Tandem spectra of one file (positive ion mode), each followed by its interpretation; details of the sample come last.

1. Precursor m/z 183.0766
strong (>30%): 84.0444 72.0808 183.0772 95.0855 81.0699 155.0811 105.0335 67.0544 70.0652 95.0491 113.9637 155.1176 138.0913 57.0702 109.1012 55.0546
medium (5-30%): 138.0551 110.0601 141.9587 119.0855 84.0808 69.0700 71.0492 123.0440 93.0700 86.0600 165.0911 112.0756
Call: Tentative composition C8H11N2O3+. RT 0.1 min.
Peak formulas, by exact mass: 55.0546 = C4H7+ | 57.0702 = C4H9+ | 67.0544 = C5H7+ | 69.0700 = C5H9+ | 70.0652 = C4H8N+ | 71.0492 = C4H7O+ | 81.0699 = C6H9+ | 84.0444 = C4H6NO+ (loss of C4H5NO2) | 84.0808 = C5H10N+ (loss of C3HNO3) | 86.0600 = C4H8NO+ (loss of C4H3NO2) | 93.0700 = C7H9+ (loss of CH2N2O3) | 95.0491 = C6H7O+ (loss of C2H4N2O2) | 95.0855 = C7H11+ (loss of CN2O3) | 105.0335 = C7H5O+ (loss of CH6N2O2) | 110.0601 = C6H8NO+ (loss of C2H3NO2) | 112.0756 = C6H10NO+ (loss of C2HNO2) | 123.0440 = C7H7O2+ (loss of CH4N2O) | 138.0551 = C7H8NO2+ (loss of CH3NO) | 155.0811 = C7H11N2O2+ (loss of CO) | 183.0772 = C8H11N2O3+ precursor

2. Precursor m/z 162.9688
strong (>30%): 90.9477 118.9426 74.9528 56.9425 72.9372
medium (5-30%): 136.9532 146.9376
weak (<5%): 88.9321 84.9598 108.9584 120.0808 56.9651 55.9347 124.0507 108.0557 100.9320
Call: Reads as inorganic or metal-containing ion. RT 0.2 min.

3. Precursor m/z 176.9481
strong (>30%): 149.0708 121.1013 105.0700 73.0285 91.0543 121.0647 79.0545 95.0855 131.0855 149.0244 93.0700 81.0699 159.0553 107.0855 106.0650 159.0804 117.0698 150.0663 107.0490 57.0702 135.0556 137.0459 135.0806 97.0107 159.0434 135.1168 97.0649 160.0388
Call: Unassigned. RT 0.2 min.

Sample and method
Mass spectrometer: Q Exactive
Method: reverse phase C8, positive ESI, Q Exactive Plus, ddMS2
Run type: blank
Title: Mice GIMap Large-Intestine Positive
